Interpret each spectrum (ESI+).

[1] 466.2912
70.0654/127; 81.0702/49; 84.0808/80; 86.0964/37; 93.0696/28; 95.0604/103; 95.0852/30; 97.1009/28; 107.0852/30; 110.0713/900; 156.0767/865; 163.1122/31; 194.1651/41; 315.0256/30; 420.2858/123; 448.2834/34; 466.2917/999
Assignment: Best ion formula, uncertain: C24H40N3O6+. tR 3.5 min.
Assigned peaks: 70.0654 C4H8N+; 81.0702 C6H9+; 84.0808 C5H10N+; 86.0964 C5H12N+; 95.0604 C5H7N2+; 110.0713 C5H8N3+; 156.0767 C6H10N3O2+; 194.1651 C11H20N3+; 420.2858 C23H38N3O4+ loss of CH2O2; 466.2917 C24H40N3O6+ (precursor)

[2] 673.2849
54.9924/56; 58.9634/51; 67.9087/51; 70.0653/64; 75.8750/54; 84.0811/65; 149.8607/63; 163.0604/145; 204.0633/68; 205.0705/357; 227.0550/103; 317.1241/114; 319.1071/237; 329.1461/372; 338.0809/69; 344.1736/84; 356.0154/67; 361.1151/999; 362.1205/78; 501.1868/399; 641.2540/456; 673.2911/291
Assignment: Likely formula C34H42N4O9 ([M+Na]+, ion C34H42N4NaO9+). This scan alone may not settle the call. tR 3.4 min.
Assigned peaks: 70.0653 C4H8N+; 84.0811 C5H10N+; 204.0633 C9H11NNaO3+; 227.0550 C10H11O6+; 319.1071 C19H15N2O3+; 338.0809 C22H12NO3+; 344.1736 C20H23N3NaO+; 673.2911 C34H42N4NaO9+ (precursor)

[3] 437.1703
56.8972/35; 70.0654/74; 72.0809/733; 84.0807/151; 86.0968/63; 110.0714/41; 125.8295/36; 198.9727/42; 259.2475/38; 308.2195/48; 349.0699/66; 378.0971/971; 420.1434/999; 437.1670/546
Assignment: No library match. Ranked ion formulas (unconfirmed): C24H25N2O6+ (score 0.70, explains 77%); C16H29N4O8S+ (score 0.26, explains 81%). If C24H25N2O6+: peaks explained: 420.1434 C24H22NO6+, 378.0971 C21H16NO6+, 349.0699 C20H13O6+, 86.0968 C5H12N+, 84.0807 C5H10N+, 72.0809 C4H10N+, 70.0654 C4H8N+. Mass differences fit NH3 to 420.1434, C3H9N to 378.0971. tR 3.5 min.

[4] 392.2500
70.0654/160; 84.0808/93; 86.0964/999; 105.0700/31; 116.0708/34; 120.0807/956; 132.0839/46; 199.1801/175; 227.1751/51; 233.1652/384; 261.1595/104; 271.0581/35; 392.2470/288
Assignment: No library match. No confident formula. Low-mass fragments fit 120.0807 C8H10N+, 86.0964 C5H12N+, 84.0808 C5H10N+, 70.0654 C4H8N+. Possible markers: 120.0807 (phenylalanine immonium), 86.0964 (leucine or isoleucine immonium), 70.0654 (proline immonium). tR 3.5 min.

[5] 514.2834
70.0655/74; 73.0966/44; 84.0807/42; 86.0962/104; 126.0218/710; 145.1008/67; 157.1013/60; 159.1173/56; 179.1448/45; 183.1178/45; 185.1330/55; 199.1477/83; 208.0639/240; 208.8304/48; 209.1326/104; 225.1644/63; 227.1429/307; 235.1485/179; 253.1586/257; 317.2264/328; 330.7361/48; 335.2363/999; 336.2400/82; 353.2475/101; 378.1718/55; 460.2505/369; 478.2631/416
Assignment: [M+H]+ of C26H43NO7S; best candidate, uncertain: 7-oxo-taurodeoxycholate, CC(CCC(=O)NCCS(=O)(=O)O)C1CCC2C3C(=O)CC4CC(O)CCC4(C)C3CC(O)C12C. Likely class: Steroids and steroid derivatives. tR 3.5 min.
Structure candidates for C26H43NO7S [M+H]+, most likely first: 7-oxo-taurodeoxycholate, CC(CCC(=O)NCCS(=O)(=O)O)C1CCC2C3C(=O)CC4CC(O)CCC4(C)C3CC(O)C12C 0.54; not listed 0.46
Assigned peaks: 70.0655 C4H8N+; 84.0807 C5H10N+; 86.0962 C5H12N+; 126.0218 C2H8NO3S+; 145.1008 C11H13+; 157.1013 C12H13+; 159.1173 C12H15+; 185.1330 C14H17+; 199.1477 C15H19+; 208.0639 C7H14NO4S+; 209.1326 C16H17+; 225.1644 C17H21+; 227.1429 C16H19O+; 235.1485 C18H19+; 253.1586 C18H21O+; 317.2264 C24H29+; 335.2363 C24H31O+; 353.2475 C24H33O2+; 460.2505 C26H38NO4S+ loss of 3 H2O; 478.2631 C26H40NO5S+ loss of 2 H2O

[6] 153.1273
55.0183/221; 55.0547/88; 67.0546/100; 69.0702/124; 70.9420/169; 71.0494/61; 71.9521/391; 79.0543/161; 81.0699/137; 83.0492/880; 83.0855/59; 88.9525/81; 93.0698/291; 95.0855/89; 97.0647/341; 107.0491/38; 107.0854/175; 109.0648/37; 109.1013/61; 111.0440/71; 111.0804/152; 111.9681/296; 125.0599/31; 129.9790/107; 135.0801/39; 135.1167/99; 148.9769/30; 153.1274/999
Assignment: [M+H]+ of C10H16O; a weak lead is 2,4-Decadienal, CCCCCC=CC=CC=O or something close to it. tR 3.5 min.
Structure candidates for C10H16O [M+H]+, most likely first: 2,4-Decadienal, CCCCCC=CC=CC=O 0.61; dec-1-en-4-yn-3-ol, C=CC(O)C#CCCCCC 0.07; not listed 0.32
Assigned peaks: 55.0183 C3H3O+ loss of C7H14; 55.0547 C4H7+ loss of C6H10O; 67.0546 C5H7+ loss of C5H10O; 69.0702 C5H9+ loss of C5H8O; 71.0494 C4H7O+ loss of C6H10; 79.0543 C6H7+ loss of C4H10O; 81.0699 C6H9+ loss of C4H8O; 83.0492 C5H7O+ loss of C5H10; 83.0855 C6H11+ loss of C4H6O; 93.0698 C7H9+ loss of C3H8O; 95.0855 C7H11+ loss of C3H6O; 97.0647 C6H9O+ loss of C4H8; 107.0854 C8H11+ loss of C2H6O; 109.0648 C7H9O+ loss of C3H8; 109.1013 C8H13+ loss of C2H4O; 111.0804 C7H11O+ loss of C3H6; 135.1167 C10H15+ loss of H2O; 153.1274 C10H17O+ (precursor)

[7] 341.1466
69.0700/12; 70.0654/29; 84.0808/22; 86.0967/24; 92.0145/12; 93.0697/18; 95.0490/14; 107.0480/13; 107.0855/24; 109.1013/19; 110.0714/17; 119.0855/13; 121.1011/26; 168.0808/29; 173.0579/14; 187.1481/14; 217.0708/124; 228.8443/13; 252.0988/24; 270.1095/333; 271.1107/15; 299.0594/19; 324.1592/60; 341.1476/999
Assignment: Best ion formula, uncertain: C17H22N2NaO4+. This scan alone may not settle the call. tR 3.5 min.
Assigned peaks: 70.0654 C4H8N+; 84.0808 C5H10N+; 86.0967 C5H12N+; 93.0697 C7H9+; 95.0490 C6H7O+; 107.0855 C8H11+; 109.1013 C8H13+; 121.1011 C9H13+; 168.0808 C12H10N+; 173.0579 C9H10NaO2+; 187.1481 C14H19+; 217.0708 C10H12NNaO3+•; 252.0988 C14H15NNaO2+ loss of C3H7NO2; 270.1095 C14H17NNaO3+ loss of C3H5NO; 341.1476 C17H22N2NaO4+ (precursor)

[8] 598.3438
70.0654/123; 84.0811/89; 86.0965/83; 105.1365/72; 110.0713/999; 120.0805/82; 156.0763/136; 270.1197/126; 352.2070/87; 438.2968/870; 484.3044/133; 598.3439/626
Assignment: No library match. Ranked ion formulas (unconfirmed): C28H48N5O9+ (score 0.17, explains 94%). Low-mass fragments fit 156.0763 C6H10N3O2+, 120.0805 C8H10N+, 110.0713 C5H8N3+, 86.0965 C5H12N+, 84.0811 C5H10N+, 70.0654 C4H8N+. Possible markers: 110.0713 (histidine immonium). tR 3.4 min.

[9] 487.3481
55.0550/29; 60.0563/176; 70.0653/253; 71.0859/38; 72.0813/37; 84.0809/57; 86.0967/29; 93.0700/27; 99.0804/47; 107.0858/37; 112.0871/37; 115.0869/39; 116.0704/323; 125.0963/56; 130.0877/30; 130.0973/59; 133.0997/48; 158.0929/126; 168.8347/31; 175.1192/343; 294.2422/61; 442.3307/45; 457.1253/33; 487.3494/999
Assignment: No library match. Ranked ion formulas (unconfirmed): C24H47N4O6+ (score 0.16, explains 83%). Low-mass fragments fit 130.0973 C5H12N3O+, 125.0963 C8H13O+, 116.0704 C5H10NO2+, 115.0869 C5H11N2O+, 107.0858 C8H11+, 99.0804 C6H11O+, 93.0700 C7H9+, 86.0967 C5H12N+, 84.0809 C5H10N+, 72.0813 C4H10N+, 71.0859 C5H11+, 70.0653 C4H8N+, 55.0550 C4H7+. Possible markers: 84.0809 (lysine or pipecolate immonium), 70.0653 (proline immonium). tR 3.6 min.

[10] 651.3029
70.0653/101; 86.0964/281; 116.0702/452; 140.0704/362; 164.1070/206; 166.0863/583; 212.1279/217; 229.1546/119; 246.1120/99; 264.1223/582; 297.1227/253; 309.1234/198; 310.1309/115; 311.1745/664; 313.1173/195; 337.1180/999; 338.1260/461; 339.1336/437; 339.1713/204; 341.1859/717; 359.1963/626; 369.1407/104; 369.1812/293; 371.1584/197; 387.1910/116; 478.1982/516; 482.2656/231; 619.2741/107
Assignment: Likely formula C34H42N4O9 ([M+H]+, ion C34H43N4O9+). This scan alone may not settle the call. tR 3.4 min.
Assigned peaks: 70.0653 C4H8N+; 86.0964 C5H12N+; 116.0702 C5H10NO2+; 140.0704 C7H10NO2+; 164.1070 C10H14NO+; 166.0863 C9H12NO2+; 212.1279 C11H18NO3+; 229.1546 C11H21N2O3+; 246.1120 C14H16NO3+; 264.1223 C14H18NO4+; 297.1227 C17H17N2O3+; 309.1234 C18H17N2O3+; 310.1309 C18H18N2O3+•; 311.1745 C19H23N2O2+; 313.1173 C17H17N2O4+; 337.1180 C19H17N2O4+; 338.1260 C19H18N2O4+•; 339.1336 C19H19N2O4+; 339.1713 C20H23N2O3+; 341.1859 C20H25N2O3+; 359.1963 C20H27N2O4+; 369.1407 C15H21N4O7+; 369.1812 C21H25N2O4+; 371.1584 C20H23N2O5+; 387.1910 C21H27N2O5+; 478.1982 C26H28N3O6+; 482.2656 C27H36N3O5+; 619.2741 C33H39N4O8+ loss of CH4O

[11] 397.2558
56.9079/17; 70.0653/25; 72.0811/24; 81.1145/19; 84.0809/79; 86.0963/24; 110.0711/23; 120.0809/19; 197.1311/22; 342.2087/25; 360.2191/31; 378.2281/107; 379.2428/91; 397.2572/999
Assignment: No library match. No confident formula. Low-mass fragments fit 120.0809 C8H10N+, 110.0711 C5H8N3+, 86.0963 C5H12N+, 84.0809 C5H10N+, 72.0811 C4H10N+, 70.0653 C4H8N+. Possible markers: 120.0809 (phenylalanine immonium), 110.0711 (histidine immonium), 86.0963 (leucine or isoleucine immonium). tR 3.5 min.

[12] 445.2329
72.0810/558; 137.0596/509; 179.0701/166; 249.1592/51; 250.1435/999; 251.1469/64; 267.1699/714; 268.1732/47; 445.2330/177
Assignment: [M+H]+ of C24H32N2O6; best candidate, uncertain: JBIR-94, COc1cc(CCC(=O)NCCCCNC(=O)CCc2ccc(O)c(OC)c2)ccc1O. tR 3.4 min.
Structure candidates for C24H32N2O6 [M+H]+, most likely first: JBIR-94, COc1cc(CCC(=O)NCCCCNC(=O)CCc2ccc(O)c(OC)c2)ccc1O 0.70; not listed 0.30
Assigned peaks: 72.0810 C4H10N+; 137.0596 C8H9O2+; 179.0701 C10H11O3+; 249.1592 C14H21N2O2+; 250.1435 C14H20NO3+; 267.1699 C14H23N2O3+; 445.2330 C24H33N2O6+ (precursor)

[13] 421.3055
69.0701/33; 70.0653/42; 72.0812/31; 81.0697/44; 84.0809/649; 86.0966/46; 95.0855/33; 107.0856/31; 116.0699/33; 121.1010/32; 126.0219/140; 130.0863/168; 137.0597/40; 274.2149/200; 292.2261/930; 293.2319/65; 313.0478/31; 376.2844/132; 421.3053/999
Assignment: Best ion formula, uncertain: C24H41N2O4+. tR 3.5 min.
Assigned peaks: 70.0653 C4H8N+; 81.0697 C6H9+; 84.0809 C5H10N+; 86.0966 C5H12N+; 130.0863 C6H12NO2+; 137.0597 C8H9O2+; 292.2261 C18H30NO2+; 376.2844 C23H38NO3+ loss of CH3NO; 421.3053 C24H41N2O4+ (precursor)

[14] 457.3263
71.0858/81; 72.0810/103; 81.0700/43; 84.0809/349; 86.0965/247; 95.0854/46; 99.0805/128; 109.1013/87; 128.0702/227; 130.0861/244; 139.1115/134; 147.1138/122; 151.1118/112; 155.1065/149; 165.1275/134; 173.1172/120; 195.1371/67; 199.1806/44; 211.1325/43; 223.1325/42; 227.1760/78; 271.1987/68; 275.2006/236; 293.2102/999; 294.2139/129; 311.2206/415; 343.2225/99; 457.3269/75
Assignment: Best ion formula, uncertain: C24H45N2O6+. This scan alone may not settle the call. tR 3.4 min.
Assigned peaks: 71.0858 C5H11+; 72.0810 C4H10N+; 81.0700 C6H9+; 84.0809 C5H10N+; 86.0965 C5H12N+; 95.0854 C7H11+; 99.0805 C6H11O+; 109.1013 C8H13+; 128.0702 C6H10NO2+; 130.0861 C6H12NO2+; 139.1115 C9H15O+; 151.1118 C10H15O+; 155.1065 C9H15O2+; 165.1275 C11H17O+; 173.1172 C9H17O3+; 195.1371 C12H19O2+; 199.1806 C11H23N2O+; 211.1325 C12H19O3+; 223.1325 C13H19O3+; 227.1760 C12H23N2O2+; 293.2102 C18H29O3+; 311.2206 C18H31O4+; 343.2225 C17H31N2O5+; 457.3269 C24H45N2O6+ (precursor)

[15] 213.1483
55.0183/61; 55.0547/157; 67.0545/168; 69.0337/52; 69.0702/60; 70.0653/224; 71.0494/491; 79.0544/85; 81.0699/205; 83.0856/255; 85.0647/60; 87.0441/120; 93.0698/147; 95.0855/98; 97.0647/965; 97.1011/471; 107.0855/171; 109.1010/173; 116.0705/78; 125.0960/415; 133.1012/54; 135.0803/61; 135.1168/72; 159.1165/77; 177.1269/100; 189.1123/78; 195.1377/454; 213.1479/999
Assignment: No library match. No confident formula. Mass differences fit H2O to 195.1377, 2 H2O to 177.1269. Low-mass fragments fit 135.1168 C10H15+, 125.0960 C8H13O+, 109.1010 C8H13+, 107.0855 C8H11+, 97.1011 C7H13+, 97.0647 C6H9O+, 95.0855 C7H11+, 93.0698 C7H9+, 87.0441 C4H7O2+, 85.0647 C5H9O+, 83.0856 C6H11+, 81.0699 C6H9+, 79.0544 C6H7+, 71.0494 C4H7O+, 69.0702 C5H9+, 69.0337 C4H5O+, 67.0545 C5H7+, 55.0547 C4H7+, 55.0183 C3H3O+. tR 3.4 min.

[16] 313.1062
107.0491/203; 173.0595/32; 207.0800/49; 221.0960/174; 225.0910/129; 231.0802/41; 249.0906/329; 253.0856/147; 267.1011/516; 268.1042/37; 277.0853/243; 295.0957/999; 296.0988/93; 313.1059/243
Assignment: Likely formula C18H16O5 ([M+H]+, ion C18H17O5+). tR 3.4 min.
Assigned peaks: 107.0491 C7H7O+; 207.0800 C15H11O+; 221.0960 C16H13O+ loss of C2H4O4; 225.0910 C15H13O2+ loss of C3H4O3; 231.0802 C17H11O+ loss of CH6O4; 249.0906 C17H13O2+ loss of CH2O2 + H2O; 253.0856 C16H13O3+ loss of C2H4O2; 267.1011 C17H15O3+ loss of CH2O2; 277.0853 C18H13O3+ loss of 2 H2O; 295.0957 C18H15O4+ loss of H2O; 313.1059 C18H17O5+ (precursor)

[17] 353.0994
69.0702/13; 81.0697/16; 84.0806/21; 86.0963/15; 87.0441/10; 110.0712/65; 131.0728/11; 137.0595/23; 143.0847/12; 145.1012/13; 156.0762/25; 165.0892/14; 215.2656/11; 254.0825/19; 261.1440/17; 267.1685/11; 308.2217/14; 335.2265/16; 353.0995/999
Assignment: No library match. No confident formula. Low-mass fragments fit 156.0762 C6H10N3O2+, 145.1012 C11H13+, 110.0712 C5H8N3+, 87.0441 C4H7O2+, 86.0963 C5H12N+, 84.0806 C5H10N+, 81.0697 C6H9+, 69.0702 C5H9+. Possible markers: 110.0712 (histidine immonium), 86.0963 (leucine or isoleucine immonium), 84.0806 (lysine or pipecolate immonium). tR 3.4 min.

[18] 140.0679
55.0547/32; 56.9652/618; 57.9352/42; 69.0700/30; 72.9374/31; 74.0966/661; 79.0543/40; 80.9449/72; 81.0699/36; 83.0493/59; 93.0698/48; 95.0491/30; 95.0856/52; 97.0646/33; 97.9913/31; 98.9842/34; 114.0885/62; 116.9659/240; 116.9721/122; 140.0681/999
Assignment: Best ion formula, uncertain: C5H11NNaO2+. The call may need more than this one scan. Much of the strong signal is not assigned to this ion. tR 3.5 min.

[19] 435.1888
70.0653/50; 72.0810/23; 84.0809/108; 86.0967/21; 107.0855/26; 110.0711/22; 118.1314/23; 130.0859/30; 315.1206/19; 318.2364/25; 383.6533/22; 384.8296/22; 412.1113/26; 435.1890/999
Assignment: Best ion formula, uncertain: C23H28N2NaO5+. This scan alone may not settle the call. tR 3.6 min.
Structure candidates for C23H28N2O5 [M+Na]+, most likely first: CCOc1cccc(C(O)=C2C(=O)C(=O)N(CCCN(C)C)C2c2ccc(C)o2)c1 0.11; CCCOc1ccc(C(O)=C2C(=O)C(=O)N(CCCN(C)C)C2c2ccco2)cc1 0.04; CC(C)Oc1ccc(C(O)=C2C(=O)C(=O)N(CCCN(C)C)C2c2ccco2)cc1 0.04; not listed 0.81
Assigned peaks: 70.0653 C4H8N+; 72.0810 C4H10N+; 84.0809 C5H10N+; 86.0967 C5H12N+; 107.0855 C8H11+; 130.0859 C6H12NO2+; 315.1206 C16H20NaO5+; 435.1890 C23H28N2NaO5+ (precursor)

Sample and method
Source: Mus musculus
Instrument: Q Exactive
This injection: treatment: MV; time: post stress; sleep: ad libitum; method: C18 reverse phase, positive mode, Q Exactive; strain: C57BL/6N; latitude and longitude as deposited: 42.06 N, 87.67 W; extract: methanol-water (1:1); material: stool
Dataset: ONR Primary - Stool
